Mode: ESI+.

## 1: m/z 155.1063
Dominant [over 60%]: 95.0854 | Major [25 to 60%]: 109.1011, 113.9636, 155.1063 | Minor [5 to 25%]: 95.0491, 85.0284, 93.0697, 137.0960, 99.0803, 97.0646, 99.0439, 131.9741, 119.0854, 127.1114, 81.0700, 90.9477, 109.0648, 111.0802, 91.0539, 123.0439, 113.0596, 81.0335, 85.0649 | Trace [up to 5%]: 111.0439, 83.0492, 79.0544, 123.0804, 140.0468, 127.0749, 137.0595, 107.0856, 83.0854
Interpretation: C9H15O2+; most likely C9H14O2 as [M+H]+. No structure assigned. Confidence 0.84. Observed at 221 s.
Peaks:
155.1063 = C9H15O2+ (precursor)
137.0960 = C9H13O+ (H2O lost)
127.1114 = C8H15O+ (CO lost)
119.0854 = C9H11+ (2 H2O lost)
113.0596 = C6H9O2+ (C3H6 lost)
111.0802 = C7H11O+ (C2H4O lost)
111.0439 = C6H7O2+ (C3H8 lost)
109.1011 = C8H13+ (CH2O2 lost)
109.0648 = C7H9O+ (C2H6O lost)
99.0803 = C6H11O+ (C3H4O lost)
99.0439 = C5H7O2+ (C4H8 lost)
97.0646 = C6H9O+ (C3H6O lost)
95.0854 = C7H11+ (C2H4O2 lost)
95.0491 = C6H7O+ (C3H8O lost)
93.0697 = C7H9+ (C2H6O2 lost)
91.0539 = C7H7+ (C2H8O2 lost)
85.0649 = C5H9O+ (C4H6O lost)
85.0284 = C4H5O2+ (C5H10 lost)
81.0700 = C6H9+ (C3H6O2 lost)
81.0335 = C5H5O+ (C4H10O lost)

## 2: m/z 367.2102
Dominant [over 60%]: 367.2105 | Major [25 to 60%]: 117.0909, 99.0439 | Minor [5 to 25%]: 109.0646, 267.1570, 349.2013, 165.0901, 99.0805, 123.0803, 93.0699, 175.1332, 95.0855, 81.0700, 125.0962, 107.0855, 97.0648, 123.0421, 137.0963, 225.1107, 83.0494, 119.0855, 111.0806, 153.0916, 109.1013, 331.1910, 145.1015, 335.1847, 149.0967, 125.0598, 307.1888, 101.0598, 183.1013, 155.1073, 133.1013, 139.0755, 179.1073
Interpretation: Best ion formula, uncertain: C20H31O6+. This scan alone may not settle the call. Confidence 0.81. Observed at 223 s.
Peaks:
367.2105 = C20H31O6+ (precursor)
349.2013 = C20H29O5+ (H2O lost)
335.1847 = C19H27O5+ (CH4O lost)
331.1910 = C20H27O4+ (2 H2O lost)
183.1013 = C10H15O3+
179.1073 = C11H15O2+
175.1332 = C9H19O3+
165.0901 = C10H13O2+
155.1073 = C9H15O2+
153.0916 = C9H13O2+
149.0967 = C10H13O+
145.1015 = C11H13+
139.0755 = C8H11O2+
137.0963 = C9H13O+
133.1013 = C10H13+
125.0962 = C8H13O+
125.0598 = C7H9O2+
123.0803 = C8H11O+
119.0855 = C9H11+
117.0909 = C6H13O2+
111.0806 = C7H11O+
109.1013 = C8H13+
109.0646 = C7H9O+
107.0855 = C8H11+
101.0598 = C5H9O2+
99.0805 = C6H11O+
99.0439 = C5H7O2+
97.0648 = C6H9O+
95.0855 = C7H11+
93.0699 = C7H9+
83.0494 = C5H7O+
81.0700 = C6H9+

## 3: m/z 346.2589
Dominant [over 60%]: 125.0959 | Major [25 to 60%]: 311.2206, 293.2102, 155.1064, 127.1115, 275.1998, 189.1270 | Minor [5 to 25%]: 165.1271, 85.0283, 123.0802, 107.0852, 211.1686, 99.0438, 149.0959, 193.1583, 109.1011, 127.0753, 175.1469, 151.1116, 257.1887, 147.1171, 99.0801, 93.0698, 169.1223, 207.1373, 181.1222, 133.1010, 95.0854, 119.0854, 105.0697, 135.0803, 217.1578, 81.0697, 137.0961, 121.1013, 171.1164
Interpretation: C18H36NO5+; most likely C18H32O5 as [M+NH4]+. No structure assigned. Confidence 0.89. Observed at 229 s.
Peaks:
311.2206 = C18H31O4+ (H2O + NH3 lost)
293.2102 = C18H29O3+ (2 H2O + NH3 lost)
275.1998 = C18H27O2+ (H9NO3 lost)
257.1887 = C18H25O+ (H11NO4 lost)
217.1578 = C15H21O+
211.1686 = C13H23O2+
189.1270 = C13H17O+
181.1222 = C11H17O2+
175.1469 = C13H19+
171.1164 = C13H15+
169.1223 = C10H17O2+
165.1271 = C11H17O+
155.1064 = C9H15O2+
151.1116 = C10H15O+
149.0959 = C10H13O+
147.1171 = C11H15+
137.0961 = C9H13O+
135.0803 = C9H11O+
133.1010 = C10H13+
127.1115 = C8H15O+
127.0753 = C7H11O2+
125.0959 = C8H13O+
123.0802 = C8H11O+
121.1013 = C9H13+
119.0854 = C9H11+
109.1011 = C8H13+
107.0852 = C8H11+
105.0697 = C8H9+
99.0801 = C6H11O+
99.0438 = C5H7O2+
95.0854 = C7H11+
93.0698 = C7H9+
85.0283 = C4H5O2+
81.0697 = C6H9+

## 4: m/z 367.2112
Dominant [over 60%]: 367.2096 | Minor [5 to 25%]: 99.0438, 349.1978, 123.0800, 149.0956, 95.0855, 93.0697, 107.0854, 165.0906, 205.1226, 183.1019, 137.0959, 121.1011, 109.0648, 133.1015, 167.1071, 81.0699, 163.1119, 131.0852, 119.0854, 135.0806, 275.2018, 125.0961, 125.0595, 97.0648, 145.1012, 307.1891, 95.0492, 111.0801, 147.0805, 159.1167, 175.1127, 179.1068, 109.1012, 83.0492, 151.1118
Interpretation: Best ion formula, uncertain: C18H32NaO6+. Confidence 0.77. Observed at 231 s.
Peaks:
367.2096 = C18H32NaO6+ (precursor)
349.1978 = C18H30NaO5+ (H2O lost)
307.1891 = C18H27O4+ (H5NaO2 lost)
183.1019 = C10H15O3+
179.1068 = C11H15O2+
167.1071 = C10H15O2+
165.0906 = C10H13O2+
163.1119 = C11H15O+
159.1167 = C12H15+
151.1118 = C10H15O+
149.0956 = C10H13O+
147.0805 = C10H11O+
145.1012 = C11H13+
137.0959 = C9H13O+
135.0806 = C9H11O+
133.1015 = C10H13+
131.0852 = C10H11+
125.0961 = C8H13O+
125.0595 = C7H9O2+
123.0800 = C8H11O+
121.1011 = C9H13+
119.0854 = C9H11+
111.0801 = C7H11O+
109.1012 = C8H13+
109.0648 = C7H9O+
107.0854 = C8H11+
99.0438 = C5H7O2+
97.0648 = C6H9O+
95.0855 = C7H11+
95.0492 = C6H7O+
93.0697 = C7H9+
83.0492 = C5H7O+
81.0699 = C6H9+

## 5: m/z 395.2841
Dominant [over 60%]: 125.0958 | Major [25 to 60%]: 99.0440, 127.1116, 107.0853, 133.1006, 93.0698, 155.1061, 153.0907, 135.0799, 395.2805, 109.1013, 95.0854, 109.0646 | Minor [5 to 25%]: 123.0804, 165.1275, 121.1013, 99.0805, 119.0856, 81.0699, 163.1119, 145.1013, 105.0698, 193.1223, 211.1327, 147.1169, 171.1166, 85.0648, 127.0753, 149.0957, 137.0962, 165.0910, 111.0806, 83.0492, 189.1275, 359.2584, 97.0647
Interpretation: Low-mass fragments fit 171.1166 C13H15+, 165.1275 C11H17O+, 165.0910 C10H13O2+, 163.1119 C11H15O+, 155.1061 C9H15O2+, 149.0957 C10H13O+, 147.1169 C11H15+, 145.1013 C11H13+, 137.0962 C9H13O+, 135.0799 C9H11O+, 133.1006 C10H13+, 127.1116 C8H15O+, 127.0753 C7H11O2+, 125.0958 C8H13O+, 123.0804 C8H11O+, 121.1013 C9H13+, 119.0856 C9H11+, 111.0806 C7H11O+, 109.1013 C8H13+, 109.0646 C7H9O+, 107.0853 C8H11+, 105.0698 C8H9+, 99.0805 C6H11O+, 99.0440 C5H7O2+, 97.0647 C6H9O+, 95.0854 C7H11+, 93.0698 C7H9+, 85.0648 C5H9O+, 83.0492 C5H7O+, 81.0699 C6H9+. Observed at 241 s.

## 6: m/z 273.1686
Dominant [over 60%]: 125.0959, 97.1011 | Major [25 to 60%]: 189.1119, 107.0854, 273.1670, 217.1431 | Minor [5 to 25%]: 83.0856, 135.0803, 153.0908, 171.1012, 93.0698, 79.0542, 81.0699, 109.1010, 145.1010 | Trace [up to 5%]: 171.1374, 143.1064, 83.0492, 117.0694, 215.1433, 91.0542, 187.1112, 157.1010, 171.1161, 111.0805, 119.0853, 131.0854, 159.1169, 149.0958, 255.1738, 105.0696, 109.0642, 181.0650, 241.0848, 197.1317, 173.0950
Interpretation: C14H25O5+; most likely C14H24O5 as [M+H]+. No structure assigned. Confidence 0.83. Observed at 241 s.
Peaks:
273.1670 = C14H25O5+ (precursor)
217.1431 = C11H21O4+ (C3H4O lost)
189.1119 = C9H17O4+ (C5H8O lost)
171.1374 = C10H19O2+
171.1012 = C9H15O3+
153.0908 = C9H13O2+
145.1010 = C11H13+
143.1064 = C8H15O2+
135.0803 = C9H11O+
125.0959 = C8H13O+
117.0694 = C9H9+
109.1010 = C8H13+
107.0854 = C8H11+
97.1011 = C7H13+
93.0698 = C7H9+
83.0856 = C6H11+
83.0492 = C5H7O+
81.0699 = C6H9+
79.0542 = C6H7+

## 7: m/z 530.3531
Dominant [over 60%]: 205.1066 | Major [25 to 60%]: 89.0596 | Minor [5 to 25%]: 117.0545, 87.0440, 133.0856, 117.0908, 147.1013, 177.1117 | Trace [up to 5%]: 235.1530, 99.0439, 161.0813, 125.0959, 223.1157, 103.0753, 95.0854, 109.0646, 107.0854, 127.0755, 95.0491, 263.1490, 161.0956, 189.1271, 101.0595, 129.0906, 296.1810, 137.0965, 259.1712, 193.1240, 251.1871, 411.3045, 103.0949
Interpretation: C24H52NO11+; most likely C24H48O11 as [M+NH4]+. No structure assigned. Confidence 0.84. Observed at 244 s.
Peaks:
235.1530 = C11H23O5+
205.1066 = C9H17O5+
177.1117 = C8H17O4+
161.0813 = C7H13O4+
147.1013 = C7H15O3+
133.0856 = C6H13O3+
125.0959 = C8H13O+
117.0908 = C6H13O2+
117.0545 = C5H9O3+
99.0439 = C5H7O2+
89.0596 = C4H9O2+
87.0440 = C4H7O2+

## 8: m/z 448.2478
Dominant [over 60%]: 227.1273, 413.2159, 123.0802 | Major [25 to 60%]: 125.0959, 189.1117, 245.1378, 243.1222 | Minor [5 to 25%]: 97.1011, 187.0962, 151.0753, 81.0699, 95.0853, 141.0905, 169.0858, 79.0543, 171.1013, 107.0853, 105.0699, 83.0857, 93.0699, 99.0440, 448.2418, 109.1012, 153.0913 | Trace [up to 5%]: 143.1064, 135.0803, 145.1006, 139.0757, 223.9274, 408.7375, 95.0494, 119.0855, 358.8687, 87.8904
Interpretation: Low-mass fragments fit 171.1013 C9H15O3+, 169.0858 C9H13O3+, 153.0913 C9H13O2+, 151.0753 C9H11O2+, 141.0905 C8H13O2+, 125.0959 C8H13O+, 123.0802 C8H11O+, 109.1012 C8H13+, 107.0853 C8H11+, 105.0699 C8H9+, 99.0440 C5H7O2+, 97.1011 C7H13+, 95.0853 C7H11+, 93.0699 C7H9+, 83.0857 C6H11+, 81.0699 C6H9+, 79.0543 C6H7+. Observed at 245 s.

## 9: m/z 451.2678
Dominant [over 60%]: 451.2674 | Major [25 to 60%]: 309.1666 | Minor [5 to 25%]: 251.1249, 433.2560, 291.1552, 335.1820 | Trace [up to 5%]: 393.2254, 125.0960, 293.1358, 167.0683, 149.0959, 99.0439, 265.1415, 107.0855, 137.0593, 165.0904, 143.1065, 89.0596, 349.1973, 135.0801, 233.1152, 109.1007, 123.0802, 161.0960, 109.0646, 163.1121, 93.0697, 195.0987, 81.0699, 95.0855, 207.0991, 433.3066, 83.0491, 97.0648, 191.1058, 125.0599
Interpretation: Low-mass fragments fit 149.0959 C10H13O+, 143.1065 C8H15O2+, 135.0801 C9H11O+, 125.0960 C8H13O+, 123.0802 C8H11O+, 109.1007 C8H13+, 107.0855 C8H11+, 99.0439 C5H7O2+, 89.0596 C4H9O2+. Observed at 247 s.

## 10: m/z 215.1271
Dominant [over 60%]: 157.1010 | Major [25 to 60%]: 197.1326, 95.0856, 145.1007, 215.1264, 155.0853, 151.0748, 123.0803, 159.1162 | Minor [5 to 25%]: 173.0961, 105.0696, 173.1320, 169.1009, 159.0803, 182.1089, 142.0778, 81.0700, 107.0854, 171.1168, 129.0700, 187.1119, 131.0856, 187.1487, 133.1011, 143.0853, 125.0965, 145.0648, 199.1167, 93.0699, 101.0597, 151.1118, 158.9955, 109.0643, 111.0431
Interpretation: Composition C11H19O4+; not identified further. This scan alone may not settle the call. Observed at 247 s.

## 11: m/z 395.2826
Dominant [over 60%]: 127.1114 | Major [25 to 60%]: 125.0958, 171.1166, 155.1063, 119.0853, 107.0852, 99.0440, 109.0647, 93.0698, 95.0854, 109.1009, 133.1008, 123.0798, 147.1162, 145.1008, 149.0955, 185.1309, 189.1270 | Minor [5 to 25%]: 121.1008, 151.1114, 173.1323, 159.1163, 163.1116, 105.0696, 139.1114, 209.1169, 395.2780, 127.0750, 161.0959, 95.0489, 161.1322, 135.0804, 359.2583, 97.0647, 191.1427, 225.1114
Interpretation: Low-mass fragments fit 173.1323 C13H17+, 171.1166 C13H15+, 163.1116 C11H15O+, 161.1322 C12H17+, 159.1163 C12H15+, 155.1063 C9H15O2+, 151.1114 C10H15O+, 149.0955 C10H13O+, 147.1162 C11H15+, 145.1008 C11H13+, 139.1114 C9H15O+, 135.0804 C9H11O+, 133.1008 C10H13+, 127.1114 C8H15O+, 127.0750 C7H11O2+, 125.0958 C8H13O+, 121.1008 C9H13+, 119.0853 C9H11+, 109.1009 C8H13+, 109.0647 C7H9O+, 107.0852 C8H11+, 105.0696 C8H9+, 99.0440 C5H7O2+, 97.0647 C6H9O+, 95.0854 C7H11+, 95.0489 C6H7O+, 93.0698 C7H9+. Candidate ion formulas, none certain: C20H43O5S+, score 0.09. Observed at 248 s.

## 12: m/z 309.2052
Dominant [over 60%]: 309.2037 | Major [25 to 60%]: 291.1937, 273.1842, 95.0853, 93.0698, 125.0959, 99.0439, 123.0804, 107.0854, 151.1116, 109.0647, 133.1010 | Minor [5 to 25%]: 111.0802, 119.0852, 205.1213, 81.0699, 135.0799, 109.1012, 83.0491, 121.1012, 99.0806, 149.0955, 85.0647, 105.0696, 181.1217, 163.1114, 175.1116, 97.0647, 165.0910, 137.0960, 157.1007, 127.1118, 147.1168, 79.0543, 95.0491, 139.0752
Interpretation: Precursor loses H2O to 291.1937, 2 H2O to 273.1842. Low-mass fragments fit 165.0910 C10H13O2+, 163.1114 C11H15O+, 151.1116 C10H15O+, 149.0955 C10H13O+, 147.1168 C11H15+, 137.0960 C9H13O+, 135.0799 C9H11O+, 133.1010 C10H13+, 127.1118 C8H15O+, 125.0959 C8H13O+, 123.0804 C8H11O+, 121.1012 C9H13+, 119.0852 C9H11+, 111.0802 C7H11O+, 109.1012 C8H13+, 109.0647 C7H9O+, 107.0854 C8H11+, 105.0696 C8H9+, 99.0806 C6H11O+, 99.0439 C5H7O2+, 97.0647 C6H9O+, 95.0853 C7H11+, 95.0491 C6H7O+, 93.0698 C7H9+, 85.0647 C5H9O+, 83.0491 C5H7O+, 81.0699 C6H9+, 79.0543 C6H7+. Observed at 251 s.

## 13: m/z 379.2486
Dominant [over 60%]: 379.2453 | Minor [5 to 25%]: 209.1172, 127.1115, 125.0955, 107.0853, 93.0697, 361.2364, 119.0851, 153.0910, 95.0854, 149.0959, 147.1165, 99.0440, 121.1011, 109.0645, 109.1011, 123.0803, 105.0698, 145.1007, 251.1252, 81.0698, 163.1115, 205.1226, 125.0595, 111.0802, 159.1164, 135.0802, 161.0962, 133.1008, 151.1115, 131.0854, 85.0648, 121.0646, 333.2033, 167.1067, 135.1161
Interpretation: C22H35O5+; most likely C22H34O5 as [M+H]+. No structure assigned. Confidence 0.81. Observed at 255 s.
Peaks:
379.2453 = C22H35O5+ (precursor)
361.2364 = C22H33O4+ (H2O lost)
209.1172 = C12H17O3+
205.1226 = C13H17O2+
167.1067 = C10H15O2+
163.1115 = C11H15O+
161.0962 = C11H13O+
159.1164 = C12H15+
153.0910 = C9H13O2+
151.1115 = C10H15O+
149.0959 = C10H13O+
147.1165 = C11H15+
145.1007 = C11H13+
135.1161 = C10H15+
135.0802 = C9H11O+
133.1008 = C10H13+
131.0854 = C10H11+
127.1115 = C8H15O+
125.0955 = C8H13O+
125.0595 = C7H9O2+
123.0803 = C8H11O+
121.1011 = C9H13+
121.0646 = C8H9O+
119.0851 = C9H11+
111.0802 = C7H11O+
109.1011 = C8H13+
109.0645 = C7H9O+
107.0853 = C8H11+
105.0698 = C8H9+
99.0440 = C5H7O2+
95.0854 = C7H11+
93.0697 = C7H9+
85.0648 = C5H9O+
81.0698 = C6H9+

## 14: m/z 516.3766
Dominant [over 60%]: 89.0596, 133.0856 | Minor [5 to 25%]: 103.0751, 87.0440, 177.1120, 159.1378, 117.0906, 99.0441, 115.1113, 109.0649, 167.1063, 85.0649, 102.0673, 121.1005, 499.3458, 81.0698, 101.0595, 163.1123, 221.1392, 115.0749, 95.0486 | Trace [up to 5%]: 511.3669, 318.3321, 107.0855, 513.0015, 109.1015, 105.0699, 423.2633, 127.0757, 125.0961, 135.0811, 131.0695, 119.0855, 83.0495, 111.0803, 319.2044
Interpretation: Best ion formula, uncertain: C28H51N3NaO4+. Another ion of the same compound would help confirm this. Confidence 0.84. Observed at 256 s.
Peaks:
167.1063 = C10H15O2+
163.1123 = C11H15O+
159.1378 = C9H19O2+
135.0811 = C9H11O+
131.0695 = C6H11O3+
127.0757 = C7H11O2+
125.0961 = C8H13O+
121.1005 = C9H13+
119.0855 = C9H11+
117.0906 = C6H13O2+
115.1113 = C7H15O+
115.0749 = C6H11O2+
111.0803 = C7H11O+
109.1015 = C8H13+
109.0649 = C7H9O+
107.0855 = C8H11+
105.0699 = C8H9+
103.0751 = C5H11O2+
101.0595 = C5H9O2+
99.0441 = C5H7O2+
95.0486 = C6H7O+
87.0440 = C4H7O2+
85.0649 = C5H9O+
83.0495 = C5H7O+
81.0698 = C6H9+

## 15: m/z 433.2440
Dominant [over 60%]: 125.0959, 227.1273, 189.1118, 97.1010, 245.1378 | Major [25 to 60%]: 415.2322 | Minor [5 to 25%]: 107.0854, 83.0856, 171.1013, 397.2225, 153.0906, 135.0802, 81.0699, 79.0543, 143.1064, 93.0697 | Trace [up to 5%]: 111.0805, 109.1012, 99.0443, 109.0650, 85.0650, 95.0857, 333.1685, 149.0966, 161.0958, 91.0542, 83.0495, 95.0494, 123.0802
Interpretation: Likely magnesium adduct ion: MgC18H39N3O5S+. Confidence 0.54. Observed at 257 s.

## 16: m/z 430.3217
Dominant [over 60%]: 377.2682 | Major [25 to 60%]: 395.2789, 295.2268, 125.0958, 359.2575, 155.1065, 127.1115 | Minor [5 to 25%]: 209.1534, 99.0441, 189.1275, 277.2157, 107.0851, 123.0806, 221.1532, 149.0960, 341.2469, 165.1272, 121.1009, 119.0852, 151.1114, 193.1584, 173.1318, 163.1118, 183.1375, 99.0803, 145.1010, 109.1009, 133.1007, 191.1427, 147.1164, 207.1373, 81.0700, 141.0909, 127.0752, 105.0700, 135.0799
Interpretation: Low-mass fragments fit 173.1318 C13H17+, 165.1272 C11H17O+, 163.1118 C11H15O+, 155.1065 C9H15O2+, 151.1114 C10H15O+, 149.0960 C10H13O+, 147.1164 C11H15+, 145.1010 C11H13+, 141.0909 C8H13O2+, 135.0799 C9H11O+, 133.1007 C10H13+, 127.1115 C8H15O+, 127.0752 C7H11O2+, 125.0958 C8H13O+, 123.0806 C8H11O+, 121.1009 C9H13+, 119.0852 C9H11+, 109.1009 C8H13+, 107.0851 C8H11+, 105.0700 C8H9+, 99.0803 C6H11O+, 99.0441 C5H7O2+, 81.0700 C6H9+. Observed at 265 s.

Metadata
Source given for the study: Homo sapiens
Instrument: Q Exactive
Material: surface swab
Extract: ethanol
Setting: house
Project: Homechem LCMS data
